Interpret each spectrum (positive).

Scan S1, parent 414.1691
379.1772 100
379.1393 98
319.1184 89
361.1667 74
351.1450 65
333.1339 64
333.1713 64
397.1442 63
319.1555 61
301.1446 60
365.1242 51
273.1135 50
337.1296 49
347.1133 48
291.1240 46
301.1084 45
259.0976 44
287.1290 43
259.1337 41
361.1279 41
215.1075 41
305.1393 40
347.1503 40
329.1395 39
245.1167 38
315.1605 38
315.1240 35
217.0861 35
Reads as metal adduct ion. Eluted at 4.0 min.

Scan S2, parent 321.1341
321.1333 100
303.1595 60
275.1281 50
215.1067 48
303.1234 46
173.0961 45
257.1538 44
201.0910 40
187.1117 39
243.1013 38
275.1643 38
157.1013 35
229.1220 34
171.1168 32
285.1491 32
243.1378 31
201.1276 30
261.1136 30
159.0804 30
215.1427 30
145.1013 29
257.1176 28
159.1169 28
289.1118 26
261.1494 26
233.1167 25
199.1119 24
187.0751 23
Likely formula C17H20O6 ([M+H]+, ion C17H21O6+). Eluted at 4.1 min.
Assigned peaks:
m/z 321.1333 C17H21O6+ (precursor)
m/z 303.1234 C17H19O5+ (H2O lost)
m/z 275.1281 C16H19O4+ (CH2O2 lost)
m/z 257.1176 C16H17O3+ (CH2O2 + H2O lost)
m/z 243.1378 C16H19O2+ (CH2O4 lost)
m/z 243.1013 C15H15O3+ (C2H6O3 lost)
m/z 233.1167 C14H17O3+ (C3H4O3 lost)
m/z 229.1220 C15H17O2+ (C2H4O4 lost)
m/z 215.1427 C15H19O+
m/z 215.1067 C14H15O2+
m/z 201.1276 C14H17O+
m/z 201.0910 C13H13O2+
m/z 199.1119 C14H15O+
m/z 187.1117 C13H15O+
m/z 187.0751 C12H11O2+
m/z 173.0961 C12H13O+
m/z 171.1168 C13H15+
m/z 159.1169 C12H15+
m/z 159.0804 C11H11O+
m/z 157.1013 C12H13+
m/z 145.1013 C11H13+

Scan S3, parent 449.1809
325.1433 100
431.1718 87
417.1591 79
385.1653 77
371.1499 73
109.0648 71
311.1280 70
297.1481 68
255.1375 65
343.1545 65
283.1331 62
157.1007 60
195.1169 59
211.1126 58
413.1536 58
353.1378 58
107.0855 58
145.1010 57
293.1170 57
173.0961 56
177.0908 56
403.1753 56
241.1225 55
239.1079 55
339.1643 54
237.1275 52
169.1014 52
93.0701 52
Likely formula C23H28O9 ([M+H]+, ion C23H29O9+). Eluted at 4.1 min.
Assigned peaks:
m/z 431.1718 C23H27O8+ (H2O lost)
m/z 403.1753 C22H27O7+ (CH2O2 lost)
m/z 385.1653 C22H25O6+ (CH2O2 + H2O lost)
m/z 371.1499 C21H23O6+ (C2H6O3 lost)
m/z 353.1378 C21H21O5+ (C2H8O4 lost)
m/z 343.1545 C20H23O5+
m/z 325.1433 C20H21O4+
m/z 311.1280 C19H19O4+
m/z 297.1481 C19H21O3+
m/z 283.1331 C18H19O3+
m/z 255.1375 C17H19O2+
m/z 241.1225 C16H17O2+
m/z 237.1275 C17H17O+
m/z 211.1126 C15H15O+
m/z 195.1169 C15H15+
m/z 177.0908 C11H13O2+
m/z 173.0961 C12H13O+
m/z 169.1014 C13H13+
m/z 157.1007 C12H13+
m/z 145.1010 C11H13+
m/z 109.0648 C7H9O+
m/z 107.0855 C8H11+
m/z 93.0701 C7H9+

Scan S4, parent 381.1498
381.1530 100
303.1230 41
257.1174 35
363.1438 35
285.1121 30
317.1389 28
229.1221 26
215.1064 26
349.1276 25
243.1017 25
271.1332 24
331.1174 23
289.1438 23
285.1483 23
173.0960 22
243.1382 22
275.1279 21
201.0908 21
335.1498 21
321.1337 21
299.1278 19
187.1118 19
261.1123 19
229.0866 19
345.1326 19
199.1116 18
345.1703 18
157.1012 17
Probably not a sample metabolite as such: calcium adduct ion, CaC14H31NO6S+. Eluted at 4.1 min.

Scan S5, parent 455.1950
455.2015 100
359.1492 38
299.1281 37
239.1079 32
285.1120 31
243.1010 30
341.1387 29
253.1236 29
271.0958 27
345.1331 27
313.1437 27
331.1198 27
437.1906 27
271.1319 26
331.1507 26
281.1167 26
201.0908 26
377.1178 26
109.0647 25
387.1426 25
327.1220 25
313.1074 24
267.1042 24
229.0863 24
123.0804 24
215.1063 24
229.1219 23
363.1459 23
Probably not a sample metabolite as such: calcium adduct ion, CaC16H37N3O7S+. Eluted at 4.1 min.

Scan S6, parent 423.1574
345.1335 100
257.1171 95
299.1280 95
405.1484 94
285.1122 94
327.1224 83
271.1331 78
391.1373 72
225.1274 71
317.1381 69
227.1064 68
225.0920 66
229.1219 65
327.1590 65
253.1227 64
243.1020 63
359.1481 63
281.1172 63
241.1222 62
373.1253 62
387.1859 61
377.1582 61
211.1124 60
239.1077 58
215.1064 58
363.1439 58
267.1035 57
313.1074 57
Probably not a sample metabolite as such: calcium adduct ion, CaC16H33NO7S+. Eluted at 4.1 min.

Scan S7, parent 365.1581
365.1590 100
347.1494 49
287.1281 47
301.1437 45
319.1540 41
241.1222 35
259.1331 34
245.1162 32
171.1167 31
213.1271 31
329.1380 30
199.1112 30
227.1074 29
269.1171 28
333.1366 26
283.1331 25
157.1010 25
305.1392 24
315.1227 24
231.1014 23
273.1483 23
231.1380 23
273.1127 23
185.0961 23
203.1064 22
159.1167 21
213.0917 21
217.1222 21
Likely formula C19H24O7 ([M+H]+, ion C19H25O7+). Eluted at 4.1 min.
Assigned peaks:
m/z 365.1590 C19H25O7+ (precursor)
m/z 347.1494 C19H23O6+ (H2O lost)
m/z 329.1380 C19H21O5+ (2 H2O lost)
m/z 319.1540 C18H23O5+ (CH2O2 lost)
m/z 315.1227 C18H19O5+ (CH6O2 lost)
m/z 305.1392 C17H21O5+ (C2H4O2 lost)
m/z 301.1437 C18H21O4+ (CH2O2 + H2O lost)
m/z 287.1281 C17H19O4+ (C2H6O3 lost)
m/z 283.1331 C18H19O3+ (CH6O4 lost)
m/z 273.1483 C17H21O3+ (C2H4O4 lost)
m/z 273.1127 C16H17O4+ (C3H8O3 lost)
m/z 269.1171 C17H17O3+ (C2H8O4 lost)
m/z 259.1331 C16H19O3+
m/z 241.1222 C16H17O2+
m/z 231.1380 C15H19O2+
m/z 231.1014 C14H15O3+
m/z 227.1074 C15H15O2+
m/z 217.1222 C14H17O2+
m/z 213.1271 C15H17O+
m/z 213.0917 C14H13O2+
m/z 203.1064 C13H15O2+
m/z 199.1112 C14H15O+
m/z 185.0961 C13H13O+
m/z 171.1167 C13H15+
m/z 159.1167 C12H15+
m/z 157.1010 C12H13+

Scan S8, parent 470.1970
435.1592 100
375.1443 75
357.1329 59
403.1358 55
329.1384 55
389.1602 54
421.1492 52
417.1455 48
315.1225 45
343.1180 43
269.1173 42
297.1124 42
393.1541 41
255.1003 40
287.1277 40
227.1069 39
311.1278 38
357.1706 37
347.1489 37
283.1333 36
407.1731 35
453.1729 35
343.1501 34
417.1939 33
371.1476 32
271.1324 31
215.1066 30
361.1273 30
Losses from the precursor: H2O + NH3 to 435.1592. Tentative formulas, best first: C21H32N3O7S+ (84% of fragment height). Eluted at 4.1 min.

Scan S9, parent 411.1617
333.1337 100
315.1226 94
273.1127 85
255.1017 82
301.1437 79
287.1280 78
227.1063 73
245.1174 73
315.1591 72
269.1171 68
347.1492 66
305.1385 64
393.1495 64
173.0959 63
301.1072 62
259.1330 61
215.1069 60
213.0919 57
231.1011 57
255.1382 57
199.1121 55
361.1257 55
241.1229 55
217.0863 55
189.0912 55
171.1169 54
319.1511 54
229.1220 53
Probably not a sample metabolite as such: calcium adduct ion, CaC15H33NO7S+. Eluted at 4.2 min.

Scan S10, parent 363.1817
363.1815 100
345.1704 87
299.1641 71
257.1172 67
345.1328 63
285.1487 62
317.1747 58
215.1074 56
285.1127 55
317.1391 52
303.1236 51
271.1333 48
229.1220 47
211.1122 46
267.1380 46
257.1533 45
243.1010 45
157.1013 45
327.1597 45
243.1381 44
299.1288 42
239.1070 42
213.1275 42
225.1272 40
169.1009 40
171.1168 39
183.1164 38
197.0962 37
Likely formula C20H26O6 ([M+H]+, ion C20H27O6+). Eluted at 4.3 min.
Assigned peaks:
m/z 363.1815 C20H27O6+ (precursor)
m/z 345.1704 C20H25O5+ (H2O lost)
m/z 327.1597 C20H23O4+ (2 H2O lost)
m/z 317.1747 C19H25O4+ (CH2O2 lost)
m/z 317.1391 C18H21O5+ (C2H6O lost)
m/z 303.1236 C17H19O5+ (C3H8O lost)
m/z 299.1641 C19H23O3+ (CH2O2 + H2O lost)
m/z 299.1288 C18H19O4+ (C2H8O2 lost)
m/z 285.1487 C18H21O3+ (C2H6O3 lost)
m/z 285.1127 C17H17O4+ (C3H10O2 lost)
m/z 271.1333 C17H19O3+ (C3H8O3 lost)
m/z 267.1380 C18H19O2+ (C2H8O4 lost)
m/z 257.1533 C17H21O2+
m/z 257.1172 C16H17O3+
m/z 243.1381 C16H19O2+
m/z 243.1010 C15H15O3+
m/z 229.1220 C15H17O2+
m/z 225.1272 C16H17O+
m/z 215.1074 C14H15O2+
m/z 213.1275 C15H17O+
m/z 211.1122 C15H15O+
m/z 197.0962 C14H13O+
m/z 183.1164 C14H15+
m/z 171.1168 C13H15+
m/z 169.1009 C13H13+
m/z 157.1013 C12H13+

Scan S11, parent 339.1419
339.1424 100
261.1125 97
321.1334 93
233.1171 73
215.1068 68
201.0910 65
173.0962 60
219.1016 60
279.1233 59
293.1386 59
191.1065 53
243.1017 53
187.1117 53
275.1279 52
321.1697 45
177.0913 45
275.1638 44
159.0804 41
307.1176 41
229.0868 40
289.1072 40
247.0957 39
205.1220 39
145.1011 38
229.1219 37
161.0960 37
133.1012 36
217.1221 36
Probably not a sample metabolite as such: calcium adduct ion, CaC17H28O2Cl+. Eluted at 4.3 min.

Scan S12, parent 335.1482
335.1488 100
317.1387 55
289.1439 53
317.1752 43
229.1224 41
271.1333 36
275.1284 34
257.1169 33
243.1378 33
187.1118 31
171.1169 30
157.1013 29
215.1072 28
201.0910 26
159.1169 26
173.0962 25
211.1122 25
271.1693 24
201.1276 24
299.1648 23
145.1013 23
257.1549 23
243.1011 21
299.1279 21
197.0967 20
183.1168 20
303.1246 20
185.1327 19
Likely formula C18H22O6 ([M+H]+, ion C18H23O6+). Eluted at 4.3 min.
Assigned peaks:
m/z 335.1488 C18H23O6+ (precursor)
m/z 317.1387 C18H21O5+ (H2O lost)
m/z 299.1279 C18H19O4+ (2 H2O lost)
m/z 289.1439 C17H21O4+ (CH2O2 lost)
m/z 275.1284 C16H19O4+ (C2H4O2 lost)
m/z 271.1333 C17H19O3+ (CH2O2 + H2O lost)
m/z 257.1169 C16H17O3+ (C2H6O3 lost)
m/z 243.1378 C16H19O2+ (C2H4O4 lost)
m/z 243.1011 C15H15O3+ (C3H8O3 lost)
m/z 229.1224 C15H17O2+
m/z 215.1072 C14H15O2+
m/z 211.1122 C15H15O+
m/z 201.1276 C14H17O+
m/z 201.0910 C13H13O2+
m/z 197.0967 C14H13O+
m/z 187.1118 C13H15O+
m/z 185.1327 C14H17+
m/z 183.1168 C14H15+
m/z 173.0962 C12H13O+
m/z 171.1169 C13H15+
m/z 159.1169 C12H15+
m/z 157.1013 C12H13+
m/z 145.1013 C11H13+

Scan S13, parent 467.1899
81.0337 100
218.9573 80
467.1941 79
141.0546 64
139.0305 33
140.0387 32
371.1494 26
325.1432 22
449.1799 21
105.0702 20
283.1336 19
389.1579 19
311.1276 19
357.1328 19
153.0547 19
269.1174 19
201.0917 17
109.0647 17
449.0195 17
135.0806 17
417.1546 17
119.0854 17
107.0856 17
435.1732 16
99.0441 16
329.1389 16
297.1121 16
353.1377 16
Losses from the precursor: H2O to 449.1799. Fragments with one fitting formula: 153.0547 C8H9O3+, 141.0546 C7H9O3+, 135.0806 C9H11O+, 119.0854 C9H11+, 109.0647 C7H9O+, 107.0856 C8H11+, 105.0702 C8H9+, 99.0441 C5H7O2+, 81.0337 C5H5O+. Eluted at 4.3 min.

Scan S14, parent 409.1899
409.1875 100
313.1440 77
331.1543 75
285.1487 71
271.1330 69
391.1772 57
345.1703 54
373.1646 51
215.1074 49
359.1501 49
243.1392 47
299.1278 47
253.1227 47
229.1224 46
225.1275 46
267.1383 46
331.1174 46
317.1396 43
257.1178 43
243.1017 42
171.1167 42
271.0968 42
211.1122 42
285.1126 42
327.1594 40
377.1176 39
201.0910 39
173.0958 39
Probably not a sample metabolite as such: calcium adduct ion, CaC17H36NO5Cl+. Eluted at 4.4 min.

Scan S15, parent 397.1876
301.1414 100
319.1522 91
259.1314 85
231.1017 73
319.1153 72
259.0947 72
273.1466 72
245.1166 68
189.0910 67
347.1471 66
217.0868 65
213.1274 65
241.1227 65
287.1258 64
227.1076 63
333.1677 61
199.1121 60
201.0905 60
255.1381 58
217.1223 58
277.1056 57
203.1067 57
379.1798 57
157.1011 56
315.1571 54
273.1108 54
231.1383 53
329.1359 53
Ion formula probably C20H29O8+. Another ion of the same compound would help confirm this. Eluted at 4.4 min.

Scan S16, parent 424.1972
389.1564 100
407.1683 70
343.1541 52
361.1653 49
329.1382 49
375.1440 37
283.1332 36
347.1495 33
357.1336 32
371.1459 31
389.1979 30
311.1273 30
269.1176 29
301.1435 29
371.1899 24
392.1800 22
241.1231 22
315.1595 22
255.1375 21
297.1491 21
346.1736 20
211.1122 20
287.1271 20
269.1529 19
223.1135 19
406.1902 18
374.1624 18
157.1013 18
Likely formula C21H26O8 ([M+NH4]+, ion C21H30NO8+). Eluted at 4.4 min.
Assigned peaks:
m/z 375.1440 C20H23O7+ (CH7NO lost)
m/z 361.1653 C20H25O6+ (CH5NO2 lost)
m/z 357.1336 C20H21O6+ (CH9NO2 lost)
m/z 347.1495 C19H23O6+ (C2H7NO2 lost)
m/z 343.1541 C20H23O5+ (CH7NO3 lost)
m/z 329.1382 C19H21O5+ (C2H9NO3 lost)
m/z 315.1595 C19H23O4+
m/z 311.1273 C19H19O4+
m/z 301.1435 C18H21O4+
m/z 297.1491 C19H21O3+
m/z 287.1271 C17H19O4+
m/z 283.1332 C18H19O3+
m/z 269.1529 C18H21O2+
m/z 255.1375 C17H19O2+
m/z 241.1231 C16H17O2+
m/z 211.1122 C15H15O+
m/z 157.1013 C12H13+

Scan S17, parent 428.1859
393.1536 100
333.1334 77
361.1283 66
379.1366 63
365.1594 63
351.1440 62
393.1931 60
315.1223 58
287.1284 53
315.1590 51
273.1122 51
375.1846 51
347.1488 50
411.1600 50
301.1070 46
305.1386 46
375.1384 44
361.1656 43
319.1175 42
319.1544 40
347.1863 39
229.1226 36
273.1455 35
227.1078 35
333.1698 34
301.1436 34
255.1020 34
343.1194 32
Reads as metal adduct ion. Eluted at 4.4 min.

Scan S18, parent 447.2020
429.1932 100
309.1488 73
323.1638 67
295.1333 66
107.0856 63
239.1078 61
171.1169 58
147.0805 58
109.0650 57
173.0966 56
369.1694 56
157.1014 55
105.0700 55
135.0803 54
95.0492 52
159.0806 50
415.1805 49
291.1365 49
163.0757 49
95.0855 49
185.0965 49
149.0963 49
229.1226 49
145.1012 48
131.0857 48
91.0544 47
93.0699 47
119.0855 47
Ion formula probably C24H31O8+. Eluted at 4.4 min.
Assigned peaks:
m/z 369.1694 C22H25O5+ (C2H6O3 lost)
m/z 323.1638 C21H23O3+
m/z 309.1488 C20H21O3+
m/z 295.1333 C19H19O3+
m/z 229.1226 C15H17O2+
m/z 185.0965 C13H13O+
m/z 173.0966 C12H13O+
m/z 171.1169 C13H15+
m/z 163.0757 C10H11O2+
m/z 159.0806 C11H11O+
m/z 157.1014 C12H13+
m/z 149.0963 C10H13O+
m/z 147.0805 C10H11O+
m/z 145.1012 C11H13+
m/z 135.0803 C9H11O+
m/z 131.0857 C10H11+
m/z 119.0855 C9H11+
m/z 109.0650 C7H9O+
m/z 107.0856 C8H11+
m/z 105.0700 C8H9+
m/z 95.0855 C7H11+
m/z 95.0492 C6H7O+
m/z 93.0699 C7H9+
m/z 91.0544 C7H7+

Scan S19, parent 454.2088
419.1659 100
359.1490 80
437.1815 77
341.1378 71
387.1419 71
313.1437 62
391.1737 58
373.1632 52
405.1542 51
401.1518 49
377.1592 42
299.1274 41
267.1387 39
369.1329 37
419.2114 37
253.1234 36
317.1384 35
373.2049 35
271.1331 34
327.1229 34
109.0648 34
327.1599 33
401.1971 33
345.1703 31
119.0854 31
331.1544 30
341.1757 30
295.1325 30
Likely formula C22H28O9 ([M+NH4]+, ion C22H32NO9+). Eluted at 4.5 min.
Assigned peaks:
m/z 437.1815 C22H29O9+ (NH3 lost)
m/z 405.1542 C21H25O8+ (CH7NO lost)
m/z 391.1737 C21H27O7+ (CH5NO2 lost)
m/z 377.1592 C20H25O7+ (C2H7NO2 lost)
m/z 373.1632 C21H25O6+ (CH7NO3 lost)
m/z 369.1329 C21H21O6+ (CH11NO3 lost)
m/z 359.1490 C20H23O6+ (C2H9NO3 lost)
m/z 345.1703 C20H25O5+
m/z 341.1757 C21H25O4+
m/z 341.1378 C20H21O5+
m/z 331.1544 C19H23O5+
m/z 327.1599 C20H23O4+
m/z 327.1229 C19H19O5+
m/z 317.1384 C18H21O5+
m/z 313.1437 C19H21O4+
m/z 295.1325 C19H19O3+
m/z 271.1331 C17H19O3+
m/z 119.0854 C9H11+
m/z 109.0648 C7H9O+

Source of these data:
Source given for the study: environmental samples
Acquired on: Q Exactive
Extract: solid phase extraction (PPL), methanol
Material: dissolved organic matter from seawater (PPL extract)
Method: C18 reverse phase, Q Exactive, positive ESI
Project: Lab ETNP 2017 and 2018
Tags: DOM, marine metabolomes
MassIVE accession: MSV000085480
